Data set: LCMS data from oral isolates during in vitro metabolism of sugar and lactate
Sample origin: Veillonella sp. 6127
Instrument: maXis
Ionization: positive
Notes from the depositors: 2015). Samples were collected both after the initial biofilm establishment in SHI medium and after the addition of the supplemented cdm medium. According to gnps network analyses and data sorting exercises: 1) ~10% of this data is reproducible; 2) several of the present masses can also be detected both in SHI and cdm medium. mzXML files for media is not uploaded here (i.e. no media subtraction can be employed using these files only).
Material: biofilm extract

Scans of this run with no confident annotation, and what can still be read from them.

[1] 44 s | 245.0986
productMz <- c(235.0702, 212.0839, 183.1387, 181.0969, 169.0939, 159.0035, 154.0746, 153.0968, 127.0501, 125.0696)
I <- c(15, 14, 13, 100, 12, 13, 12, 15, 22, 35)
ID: Ion C10H17N2O3S+, likely [M+H]+ of C10H16N2O3S; structure open. This scan alone may not settle the call. Estimated probability 0.72.
Peak formulas, by exact mass: 125.0696: C6H9N2O+; 127.0501: C5H7N2O2+; 181.0969: C9H13N2O2+ (CH4OS lost)
Ranked candidates for C10H16N2O3S [M+H]+: Cyclo(L-Pro-OMet), C[S+]([O-])CCC1NC(=O)C2CCCN2C1=O 0.15; not listed 0.85

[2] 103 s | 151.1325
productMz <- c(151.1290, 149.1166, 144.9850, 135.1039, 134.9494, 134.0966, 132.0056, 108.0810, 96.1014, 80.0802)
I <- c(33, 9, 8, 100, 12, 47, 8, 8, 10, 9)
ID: Low-mass fragments fit 149.1166 C7H17O3+.

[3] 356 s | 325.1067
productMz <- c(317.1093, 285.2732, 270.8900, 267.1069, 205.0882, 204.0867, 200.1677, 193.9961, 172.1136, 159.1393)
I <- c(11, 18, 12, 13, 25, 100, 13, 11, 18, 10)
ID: Ion C12H25N2O2S3+, likely [M+H]+ of C12H24N2O2S3; structure open. This scan alone may not settle the call. Estimated probability 0.83.
Peak formulas, by exact mass: 159.1393: C9H19O2+; 204.0867: C9H18NS2+
Ranked candidates for C12H24N2O2S3 [M+H]+: CCCCN(CCCC)C(=S)SSCC(N)C(=O)O (in silico) 0.17; not listed 0.83

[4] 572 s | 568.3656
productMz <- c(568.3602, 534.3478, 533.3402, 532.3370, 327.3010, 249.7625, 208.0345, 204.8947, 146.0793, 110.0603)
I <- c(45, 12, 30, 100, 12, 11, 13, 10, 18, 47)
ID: Losses from the precursor: 2 H2O to 532.3370. Low-mass fragments fit 146.0793 C6H12NO3+.

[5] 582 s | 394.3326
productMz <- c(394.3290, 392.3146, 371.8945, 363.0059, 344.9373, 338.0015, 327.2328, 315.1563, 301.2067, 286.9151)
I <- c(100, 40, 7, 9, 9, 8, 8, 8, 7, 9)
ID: Tentative composition C22H45NNaO3+. Another ion of the same compound would help confirm this.

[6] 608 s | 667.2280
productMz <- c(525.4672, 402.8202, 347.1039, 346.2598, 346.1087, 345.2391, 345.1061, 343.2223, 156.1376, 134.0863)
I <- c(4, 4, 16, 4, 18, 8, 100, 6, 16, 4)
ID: Formula candidates: C35H36N2NaO10+ (72% of fragment height).

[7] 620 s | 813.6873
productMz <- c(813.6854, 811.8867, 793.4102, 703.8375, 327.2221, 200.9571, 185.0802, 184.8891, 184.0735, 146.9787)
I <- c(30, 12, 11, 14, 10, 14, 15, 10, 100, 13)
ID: Ion C47H94N2O6P+, likely [M+H]+ of C47H93N2O6P; structure open. Estimated probability 0.75.

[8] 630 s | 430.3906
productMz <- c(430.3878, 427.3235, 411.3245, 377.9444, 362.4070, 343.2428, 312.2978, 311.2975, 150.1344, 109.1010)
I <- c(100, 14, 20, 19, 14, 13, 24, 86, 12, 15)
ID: Tentative composition C25H52NO4+. This scan alone may not settle the call. Much of the strong signal is not assigned to this ion.

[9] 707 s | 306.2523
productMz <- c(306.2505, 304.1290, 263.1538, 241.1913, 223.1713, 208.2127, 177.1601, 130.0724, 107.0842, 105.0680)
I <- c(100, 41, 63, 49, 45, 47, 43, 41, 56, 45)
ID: Tentative composition C20H33O2+. The selected precursor is its M+1 isotope peak.

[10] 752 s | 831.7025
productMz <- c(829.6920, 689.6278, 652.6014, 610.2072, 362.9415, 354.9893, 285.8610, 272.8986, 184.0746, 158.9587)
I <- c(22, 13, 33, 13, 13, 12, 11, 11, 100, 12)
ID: A weak lead: SM 42:1;O3, C47H95N2O7P, [M+H]+. This scan alone may not settle the call. Estimated probability 0.69.
Peak formulas, by exact mass: 158.9587: C3N2O4P+; 652.6014: C44H78NO2+

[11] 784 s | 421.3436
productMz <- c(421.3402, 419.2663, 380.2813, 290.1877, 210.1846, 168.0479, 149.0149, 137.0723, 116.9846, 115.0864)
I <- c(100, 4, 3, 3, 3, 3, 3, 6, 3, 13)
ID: Low-mass fragments fit 115.0864 C5H11N2O+.

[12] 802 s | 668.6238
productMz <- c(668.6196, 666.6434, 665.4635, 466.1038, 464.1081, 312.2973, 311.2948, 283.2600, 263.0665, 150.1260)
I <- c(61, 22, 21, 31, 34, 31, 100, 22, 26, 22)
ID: Tentative composition C41H82NO5+. Much of the strong signal is not assigned to this ion.

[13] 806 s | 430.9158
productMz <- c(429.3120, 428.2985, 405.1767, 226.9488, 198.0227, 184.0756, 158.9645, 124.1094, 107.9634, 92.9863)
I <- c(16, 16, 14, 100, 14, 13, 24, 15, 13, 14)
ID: No confident match or formula.

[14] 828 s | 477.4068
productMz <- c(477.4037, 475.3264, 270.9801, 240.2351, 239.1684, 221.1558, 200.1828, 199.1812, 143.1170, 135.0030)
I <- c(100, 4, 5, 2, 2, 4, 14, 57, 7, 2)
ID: Formula candidates: C29H53N2O3+ (40% of fragment height).

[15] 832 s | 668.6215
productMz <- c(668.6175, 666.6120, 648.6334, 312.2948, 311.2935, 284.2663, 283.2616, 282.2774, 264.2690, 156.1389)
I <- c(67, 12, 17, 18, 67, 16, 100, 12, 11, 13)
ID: Tentative composition C41H82NO5+. Estimated probability 0.60.
Peak formulas, by exact mass: 156.1389: C9H18NO+; 264.2690: C18H34N+; 282.2774: C18H36NO+; 283.2616: C18H35O2+; 311.2935: C20H39O2+; 668.6175: C41H82NO5+ (precursor)

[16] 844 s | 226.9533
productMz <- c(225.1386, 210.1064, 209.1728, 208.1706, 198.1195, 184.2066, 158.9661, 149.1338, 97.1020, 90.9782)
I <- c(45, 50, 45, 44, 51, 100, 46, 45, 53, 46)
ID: Unknown.

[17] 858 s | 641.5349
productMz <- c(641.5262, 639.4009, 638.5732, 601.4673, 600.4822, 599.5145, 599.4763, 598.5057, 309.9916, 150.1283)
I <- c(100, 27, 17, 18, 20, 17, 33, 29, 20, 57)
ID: Low-mass fragments fit 150.1283 C10H16N+.

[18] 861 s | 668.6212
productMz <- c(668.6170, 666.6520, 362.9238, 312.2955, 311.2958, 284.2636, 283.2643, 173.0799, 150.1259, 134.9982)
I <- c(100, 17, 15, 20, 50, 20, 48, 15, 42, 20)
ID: Tentative composition C41H82NO5+.
